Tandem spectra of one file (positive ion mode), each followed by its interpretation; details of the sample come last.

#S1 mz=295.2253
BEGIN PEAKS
95.086 ... 28% (C7H11+);
105.067 ... 46%;
107.085 ... 50% (C8H11+);
109.100 ... 27% (C8H13+);
119.085 ... 37% (C9H11+);
121.102 ... 32% (C9H13+);
133.100 ... 39% (C10H13+);
137.099 ... 22%;
145.102 ... 33% (C11H13+);
147.116 ... 39% (C11H15+);
151.112 ... 100% (C10H15O+);
163.114 ... 24%;
165.126 ... 32% (C11H17O+);
277.215 ... 70% (C18H29O2+ (loss of H2O))
END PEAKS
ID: Ion C18H31O3+, likely [M+H]+ of C18H30O3; structure open. tR 4.4 min.

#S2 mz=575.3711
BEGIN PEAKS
126.021 ... 19% (C2H8NO3S+);
184.076 ... 8% (C12H10NO+);
213.159 ... 16% (C11H21N2O2+);
227.175 ... 7% (C12H23N2O2+);
241.196 ... 13%;
250.110 ... 41% (C10H20NO4S+);
253.195 ... 16%;
254.197 ... 9%;
255.211 ... 24%;
379.297 ... 37%;
380.299 ... 12%;
504.314 ... 100% (C29H46NO4S+ (loss of H9NO3));
505.316 ... 34%;
506.315 ... 13% (C25H48NO7S+ (loss of C4H7N))
END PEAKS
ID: [M+NH4]+ of C29H51NO7S; a weak lead is CC(CCCC(C)C1CCC2C3C(O)CC4CC(O)CCC4(C)C3CC(O)C12C)C(=O)NCCS(=O)(=O)O or something close to it. tR 4.9 min.
Candidates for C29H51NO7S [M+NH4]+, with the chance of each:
CC(CCCC(C)C1CCC2C3C(O)CC4CC(O)CCC4(C)C3CC(O)C12C)C(=O)NCCS(=O)(=O)O, p=15%
CC(CCCC(C)C1C(O)CC2C3C(O)CC4CC(O)CCC4(C)C3CCC21C)C(=O)NCCS(=O)(=O)O (in silico), p=5%
none of these, p=80%

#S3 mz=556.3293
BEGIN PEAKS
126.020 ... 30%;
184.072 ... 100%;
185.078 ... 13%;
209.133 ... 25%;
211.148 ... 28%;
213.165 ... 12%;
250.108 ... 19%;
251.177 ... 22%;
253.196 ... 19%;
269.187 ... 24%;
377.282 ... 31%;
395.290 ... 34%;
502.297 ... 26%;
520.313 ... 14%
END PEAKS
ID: Precursor loses 3 H2O to 502.297. Candidate ion formulas, none certain: C29H50NO7S+ 0.23. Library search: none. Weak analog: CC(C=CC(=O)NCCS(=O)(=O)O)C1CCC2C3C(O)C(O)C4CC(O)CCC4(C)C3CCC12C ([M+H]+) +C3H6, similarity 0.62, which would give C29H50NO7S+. tR 4.6 min.

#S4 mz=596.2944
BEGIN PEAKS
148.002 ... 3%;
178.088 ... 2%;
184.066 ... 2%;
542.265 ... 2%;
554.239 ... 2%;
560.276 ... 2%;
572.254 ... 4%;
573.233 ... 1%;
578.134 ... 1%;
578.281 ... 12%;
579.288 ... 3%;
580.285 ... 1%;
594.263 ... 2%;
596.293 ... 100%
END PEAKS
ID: Precursor loses H2O to 578.281, 2 H2O to 560.276, 3 H2O to 542.265. No formula scored well. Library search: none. tR 4.9 min.

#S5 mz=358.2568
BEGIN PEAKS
95.086 ... 26% (C7H11+);
105.074 ... 5%;
109.102 ... 5% (C8H13+);
135.117 ... 4% (C10H15+);
137.133 ... 17% (C10H17+);
138.134 ... 4%;
144.100 ... 35% (C7H14NO2+);
145.048 ... 16% (C6H9O4+);
153.127 ... 5% (C10H17O+);
155.141 ... 14% (C10H19O+);
161.130 ... 11%;
281.176 ... 6% (C16H25O4+ (loss of C3H11NO));
299.176 ... 7%;
358.257 ... 100% (C19H36NO5+ (precursor))
END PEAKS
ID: Best ion formula, uncertain: C19H36NO5+. tR 4.3 min.

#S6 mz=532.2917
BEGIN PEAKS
126.021 ... 64% (C2H8NO3S+);
208.064 ... 100% (C7H14NO4S+);
209.132 ... 27% (C16H17+);
211.147 ... 39% (C16H19+);
227.146 ... 23% (C13H23OS+);
243.136 ... 29% (C16H19O2+);
333.218 ... 64% (C24H29O+);
334.221 ... 20%;
335.235 ... 69%;
351.231 ... 57%;
352.233 ... 21%;
369.243 ... 19%;
458.230 ... 23%;
460.252 ... 18% (C26H38NO4S+ (loss of H8O4))
END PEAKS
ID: Ion C26H46NO8S+, likely [M+H]+ of C26H45NO8S; structure open. A better scan would help confirm this. tR 3.7 min.

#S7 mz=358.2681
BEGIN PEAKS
105.069 ... 6% (C8H9+);
109.097 ... 6%;
133.100 ... 6% (C10H13+);
149.096 ... 9% (C10H13O+);
151.078 ... 7%;
151.110 ... 10% (C10H15O+);
179.109 ... 9%;
184.074 ... 11% (C12H10NO+);
199.180 ... 100% (C11H23N2O+);
200.185 ... 14%;
214.093 ... 7%;
227.180 ... 9% (C17H23+);
245.182 ... 20%;
287.010 ... 6%
END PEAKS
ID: Ion C18H36N3O4+, likely [M+H]+ of C18H35N3O4; structure open. tR 3.8 min.
Candidates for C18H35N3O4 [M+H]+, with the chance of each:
Leu-leu-leu, CC(C)CC(N)C(=O)NC(CC(C)C)C(=O)NC(CC(C)C)C(=O)O, p=23%
Ile-Ile-Ile, CCC(C)C(N)C(=O)NC(C(=O)NC(C(=O)O)C(C)CC)C(C)CC, p=11%
Leu-Ile-Ile, CCC(C)C(NC(=O)C(NC(=O)C(N)CC(C)C)C(C)CC)C(=O)O, p=7%
Leu-Leu-Ile, CCC(C)C(NC(=O)C(CC(C)C)NC(=O)C(N)CC(C)C)C(=O)O, p=5%
none of these, p=54%

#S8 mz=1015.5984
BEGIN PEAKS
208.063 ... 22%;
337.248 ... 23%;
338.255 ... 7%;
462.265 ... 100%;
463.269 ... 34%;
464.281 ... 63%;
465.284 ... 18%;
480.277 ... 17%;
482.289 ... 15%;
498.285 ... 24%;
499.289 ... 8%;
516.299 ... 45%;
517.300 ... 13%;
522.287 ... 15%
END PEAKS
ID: Best ion formula, uncertain: C54H88NaO16+. This ion alone may not settle the call. tR 4.7 min.

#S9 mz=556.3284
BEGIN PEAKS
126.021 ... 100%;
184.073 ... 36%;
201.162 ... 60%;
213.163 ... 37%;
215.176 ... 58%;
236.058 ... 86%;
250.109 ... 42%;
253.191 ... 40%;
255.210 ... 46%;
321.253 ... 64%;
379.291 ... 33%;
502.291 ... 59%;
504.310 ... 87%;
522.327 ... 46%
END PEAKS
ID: Candidate ion formulas, none certain: C29H50NO7S+ 0.21. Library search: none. tR 5.1 min.

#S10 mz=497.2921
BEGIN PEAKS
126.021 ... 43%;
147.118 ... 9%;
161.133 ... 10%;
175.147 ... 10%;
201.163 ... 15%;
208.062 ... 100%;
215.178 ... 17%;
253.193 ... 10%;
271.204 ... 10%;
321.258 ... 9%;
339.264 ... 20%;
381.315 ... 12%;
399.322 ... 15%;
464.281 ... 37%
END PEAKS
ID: Composition C27H45O6S+; not identified further. A better scan would help confirm this. Some main peaks are unassigned, so the spectrum may be mixed. tR 4.8 min.

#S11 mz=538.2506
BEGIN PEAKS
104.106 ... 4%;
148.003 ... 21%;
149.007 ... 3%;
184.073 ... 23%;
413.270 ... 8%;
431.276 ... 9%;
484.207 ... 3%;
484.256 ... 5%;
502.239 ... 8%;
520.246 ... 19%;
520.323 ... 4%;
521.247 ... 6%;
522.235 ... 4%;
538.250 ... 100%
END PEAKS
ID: Low-mass fragments fit 104.106 C5H14NO+. Commonly read as 104.106 (choline), though other structures fit. No formula scored well. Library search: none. tR 4.7 min.

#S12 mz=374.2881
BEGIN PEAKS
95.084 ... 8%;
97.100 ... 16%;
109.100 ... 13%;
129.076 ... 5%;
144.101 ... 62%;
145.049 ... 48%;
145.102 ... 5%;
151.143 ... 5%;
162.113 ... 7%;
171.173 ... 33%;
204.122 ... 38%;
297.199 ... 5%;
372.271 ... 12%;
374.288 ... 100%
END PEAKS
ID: Low-mass fragments fit 97.100 C7H13+. No formula scored well. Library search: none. tR 4.7 min.

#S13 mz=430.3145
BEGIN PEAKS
95.077 ... 13%;
107.084 ... 12% (C8H11+);
121.103 ... 11%;
135.117 ... 14% (C10H15+);
139.106 ... 13%;
144.103 ... 22%;
205.193 ... 43% (C15H25+);
223.149 ... 12% (C17H19+);
223.204 ... 15% (C15H27O+);
239.183 ... 12%;
287.222 ... 62% (C16H31O4+);
288.226 ... 16%;
325.232 ... 14% (C19H33O4+);
430.317 ... 100% (C23H44NO6+ (precursor))
END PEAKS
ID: Likely the lipid CAR 16:1;O2 (C23H43NO6, [M+H]+). A better scan would help confirm this. tR 4.9 min.

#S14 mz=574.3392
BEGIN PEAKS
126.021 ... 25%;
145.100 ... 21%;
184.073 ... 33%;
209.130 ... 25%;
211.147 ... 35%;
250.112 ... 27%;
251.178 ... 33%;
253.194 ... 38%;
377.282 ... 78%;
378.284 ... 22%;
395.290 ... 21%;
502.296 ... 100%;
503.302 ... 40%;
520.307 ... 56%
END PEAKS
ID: Precursor loses 3 H2O to 520.307. Candidate ion formulas, none certain: C29H52NO8S+ 0.16. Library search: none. tR 4.4 min.

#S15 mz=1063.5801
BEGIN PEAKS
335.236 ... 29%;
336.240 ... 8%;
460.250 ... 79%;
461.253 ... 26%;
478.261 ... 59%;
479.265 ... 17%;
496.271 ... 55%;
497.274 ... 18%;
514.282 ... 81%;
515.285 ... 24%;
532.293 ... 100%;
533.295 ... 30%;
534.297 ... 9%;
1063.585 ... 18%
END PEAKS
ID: Composition C52H91N2O16S2+; not identified further. Likely class: Steroids and steroid derivatives. tR 3.9 min.

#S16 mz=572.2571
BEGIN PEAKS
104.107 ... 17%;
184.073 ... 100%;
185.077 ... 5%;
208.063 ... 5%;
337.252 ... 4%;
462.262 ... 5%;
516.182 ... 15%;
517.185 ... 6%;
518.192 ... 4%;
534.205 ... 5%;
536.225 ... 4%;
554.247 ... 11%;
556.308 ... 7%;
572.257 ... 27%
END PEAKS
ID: Precursor loses H2O to 554.247. Low-mass fragments fit 104.107 C5H14NO+. Commonly read as 104.107 (choline), though other structures fit. No formula scored well. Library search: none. tR 4.3 min.

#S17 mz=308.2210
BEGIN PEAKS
107.086 ... 8% (C8H11+);
123.077 ... 6%;
136.075 ... 5% (C8H10NO+);
147.121 ... 8%;
162.105 ... 6%;
179.131 ... 7%;
187.089 ... 5%;
192.135 ... 5%;
251.125 ... 9%;
262.216 ... 12% (C17H28NO+ (loss of CH2O2));
290.211 ... 87% (C18H28NO2+ (loss of H2O));
291.221 ... 9%;
292.228 ... 12%;
308.222 ... 100% (C18H30NO3+ (precursor))
END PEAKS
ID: Ion C18H30NO3+, likely [M+H]+ of C18H29NO3; structure open. tR 4.2 min.
Candidates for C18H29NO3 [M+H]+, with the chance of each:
O=C(O)CC1(CN2CC3(CCCCC3)CC2=O)CCCCC1, p=40%
none of these, p=60%

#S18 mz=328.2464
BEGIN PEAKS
107.085 ... 20% (C8H11+);
125.095 ... 15% (C8H13O+);
144.100 ... 42% (C7H14NO2+);
145.102 ... 13%;
149.131 ... 41% (C11H17+);
167.143 ... 69% (C11H19O+);
185.070 ... 75%;
185.153 ... 71% (C11H21O2+);
186.158 ... 17%;
213.063 ... 16%;
269.174 ... 100% (C15H25O4+ (loss of C3H9N));
270.170 ... 14% (C14H24NO4+ (loss of C4H10));
293.200 ... 18%;
328.246 ... 84% (C18H34NO4+ (precursor))
END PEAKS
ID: Best ion formula, uncertain: C18H34NO4+. Likely class: Fatty Acyls. tR 4.7 min.

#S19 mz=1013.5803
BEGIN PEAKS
208.065 ... 17% (C7H14NO4S+);
337.251 ... 22%;
338.256 ... 6%;
462.266 ... 100%;
463.181 ... 2%;
463.271 ... 28%;
464.265 ... 7%;
465.268 ... 2%;
480.277 ... 15%;
481.282 ... 3%;
498.285 ... 20%;
499.280 ... 4%;
516.295 ... 22%;
517.304 ... 7%
END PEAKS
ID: Best ion formula, uncertain: C52H89N2O13S2+. This ion alone may not settle the call. tR 4.2 min.

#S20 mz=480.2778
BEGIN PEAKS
126.022 ... 100% (C2H8NO3S+);
143.087 ... 35% (C8H15S+);
157.102 ... 61% (C12H13+);
159.118 ... 63%;
184.069 ... 40%;
197.134 ... 38% (C12H21S+);
199.149 ... 55%;
208.063 ... 64% (C7H14NO4S+);
211.148 ... 50% (C16H19+);
213.166 ... 74% (C13H25S+);
363.293 ... 57%;
364.307 ... 38%;
381.317 ... 56%;
462.263 ... 35% (C26H40NO4S+ (loss of H2O))
END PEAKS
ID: Likely Taurocholic acid, CC(CCC(=O)NCCS(=O)(=O)O)C1CCC2C3C(O)CC4CC(O)CCC4(C)C3CC(O)C12C or a close isomer (C26H45NO7S, [M+H-2H2O]+). tR 4.5 min.
Candidates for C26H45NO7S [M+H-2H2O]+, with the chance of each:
Taurocholic acid, CC(CCC(=O)NCCS(=O)(=O)O)C1CCC2C3C(O)CC4CC(O)CCC4(C)C3CC(O)C12C, p=12%
none of these, p=88%

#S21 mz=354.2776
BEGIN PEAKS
100.075 ... 100% (C5H10NO+);
131.084 ... 23% (C10H11+);
145.100 ... 30% (C11H13+);
157.097 ... 22%;
159.114 ... 35%;
171.119 ... 24%;
199.149 ... 33% (C15H19+);
213.161 ... 58% (C16H21+);
227.143 ... 40% (C16H19O+);
239.178 ... 36% (C18H23+);
254.200 ... 32%;
255.211 ... 26% (C19H27+ (loss of C5H9NO));
337.249 ... 43% (C24H33O+ (loss of NH3));
354.279 ... 25% (C24H36NO+ (precursor))
END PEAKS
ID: [M+H-2H2O]+ of C24H39NO3; best candidate, uncertain: CC(CCC(N)=O)C1CCC2=C3CCC4CC(O)CCC4(C)C3CC(O)C21C. tR 4.6 min.
Candidates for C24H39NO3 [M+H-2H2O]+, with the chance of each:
CC(CCC(N)=O)C1CCC2=C3CCC4CC(O)CCC4(C)C3CC(O)C21C, p=60%
CC(CCC(N)=O)C1CCC2C3C(=O)CC4CC(O)CCC4(C)C3CCC12C, p=4%
none of these, p=36%

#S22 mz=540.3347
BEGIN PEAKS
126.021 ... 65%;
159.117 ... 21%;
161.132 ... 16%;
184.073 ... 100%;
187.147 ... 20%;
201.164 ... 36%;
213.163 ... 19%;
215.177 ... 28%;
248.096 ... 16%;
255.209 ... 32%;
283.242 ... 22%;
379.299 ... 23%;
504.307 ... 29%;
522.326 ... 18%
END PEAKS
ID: Precursor loses H2O to 522.326. Candidate ion formulas, none certain: C29H50NO6S+ 0.67. The first would be C29H49NO6S as [M+H]+. Assuming C29H50NO6S+: peaks explained: 522.326 C29H48NO5S+, 504.307 C29H46NO4S+, 255.209 C19H27+, 248.096 C10H18NO4S+, 215.177 C16H23+, 213.163 C16H21+, 201.164 C15H21+, 187.147 C14H19+, 161.132 C12H17+, 159.117 C12H15+, 126.021 C2H8NO3S+. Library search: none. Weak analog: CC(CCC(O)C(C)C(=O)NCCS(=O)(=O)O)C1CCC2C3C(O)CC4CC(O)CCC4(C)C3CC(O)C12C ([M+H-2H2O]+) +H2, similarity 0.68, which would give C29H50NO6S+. tR 4.9 min.

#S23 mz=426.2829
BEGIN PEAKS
95.084 ... 20% (C7H11+);
145.101 ... 27% (C11H13+);
187.146 ... 22% (C14H19+);
201.163 ... 49% (C15H21+);
211.146 ... 23% (C16H19+);
219.175 ... 21% (C15H23O+);
229.160 ... 26%;
237.183 ... 28% (C15H25O2+);
247.168 ... 47% (C16H23O2+);
253.197 ... 23%;
254.202 ... 19%;
255.212 ... 39%;
353.246 ... 19%;
426.286 ... 100% (C23H40NO6+ (precursor))
END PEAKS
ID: Best ion formula, uncertain: C23H40NO6+. A better scan would help confirm this. tR 4.6 min.
Candidates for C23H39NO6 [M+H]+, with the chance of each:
CC12CCC(O)CC1CCC1C2C(O)CC2(C)C1CCC2(O)C(CO)NCC(=O)O, p=11%
none of these, p=89%

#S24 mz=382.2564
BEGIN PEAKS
95.088 ... 12%;
105.069 ... 26% (C8H9+);
119.084 ... 45% (C9H11+);
121.096 ... 16%;
133.101 ... 29% (C10H13+);
135.117 ... 30% (C10H15+);
144.101 ... 18% (C7H14NO2+);
159.118 ... 9%;
161.102 ... 12%;
161.132 ... 62% (C12H17+);
179.141 ... 11% (C12H19O+);
213.074 ... 20% (C10H13O5+);
239.087 ... 9%;
382.257 ... 100% (C21H36NO5+ (precursor))
END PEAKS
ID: Best ion formula, uncertain: C21H36NO5+. tR 4.5 min.

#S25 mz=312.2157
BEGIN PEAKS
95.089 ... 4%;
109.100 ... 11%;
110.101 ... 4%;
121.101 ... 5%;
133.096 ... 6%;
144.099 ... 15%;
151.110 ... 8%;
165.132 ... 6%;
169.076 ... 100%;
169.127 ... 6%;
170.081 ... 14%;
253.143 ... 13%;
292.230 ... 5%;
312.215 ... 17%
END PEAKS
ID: Composition C17H30NO4+; not identified further. A better scan would help confirm this. Some main peaks are unassigned, so the spectrum may be mixed. tR 4.3 min.

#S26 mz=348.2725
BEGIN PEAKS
95.085 ... 27% (C7H11+);
107.086 ... 25% (C8H11+);
109.100 ... 100% (C8H13+);
119.087 ... 20%;
121.101 ... 30% (C9H13+);
125.093 ... 20%;
133.101 ... 24% (C10H13+);
135.115 ... 18% (C10H15+);
147.119 ... 20%;
149.134 ... 25% (C11H17+);
173.118 ... 82% (C9H17O3+);
189.111 ... 17% (C9H17O4+);
247.086 ... 17%;
277.222 ... 20%
END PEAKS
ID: Ion C18H38NO5+, likely [M+NH4]+ of C18H34O5; structure open. tR 4.5 min.

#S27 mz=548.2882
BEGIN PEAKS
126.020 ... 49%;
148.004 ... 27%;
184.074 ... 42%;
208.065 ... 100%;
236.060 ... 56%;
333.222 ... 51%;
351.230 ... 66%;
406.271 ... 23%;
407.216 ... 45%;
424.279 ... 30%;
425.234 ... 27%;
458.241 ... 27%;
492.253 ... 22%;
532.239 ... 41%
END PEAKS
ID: No formula scored well. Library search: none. tR 3.8 min.

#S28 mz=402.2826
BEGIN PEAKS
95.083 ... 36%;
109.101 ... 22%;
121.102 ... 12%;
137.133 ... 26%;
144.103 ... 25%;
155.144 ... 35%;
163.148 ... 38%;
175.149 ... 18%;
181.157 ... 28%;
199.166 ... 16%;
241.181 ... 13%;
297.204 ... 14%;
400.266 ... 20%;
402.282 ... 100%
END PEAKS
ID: Low-mass fragments fit 163.148 C12H19+, 144.103 C7H14NO2+, 137.133 C10H17+, 121.102 C9H13+. No formula scored well. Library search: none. tR 4.3 min.

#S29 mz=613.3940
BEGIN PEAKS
141.018 ... 21% (C6H5O4+);
161.131 ... 13% (C12H17+);
189.162 ... 13% (C14H21+);
201.162 ... 27% (C15H21+);
203.180 ... 19% (C15H23+);
215.179 ... 15% (C16H23+);
241.190 ... 13%;
255.207 ... 33% (C19H27+);
283.237 ... 23% (C21H31+);
365.320 ... 22%;
383.329 ... 100% (C27H43O+);
384.331 ... 29%;
401.340 ... 38% (C27H45O2+);
402.336 ... 12%
END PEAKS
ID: Ion C33H57O10+, likely [M+H]+ of C33H56O10; structure open. tR 5.1 min.

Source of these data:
Source given for the study: animalia
Instrument: maXis
Preparation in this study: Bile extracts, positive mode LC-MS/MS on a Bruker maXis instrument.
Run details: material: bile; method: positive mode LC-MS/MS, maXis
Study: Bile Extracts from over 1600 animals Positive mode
Keywords: Bile Acids, Animals, Bile Salts
MassIVE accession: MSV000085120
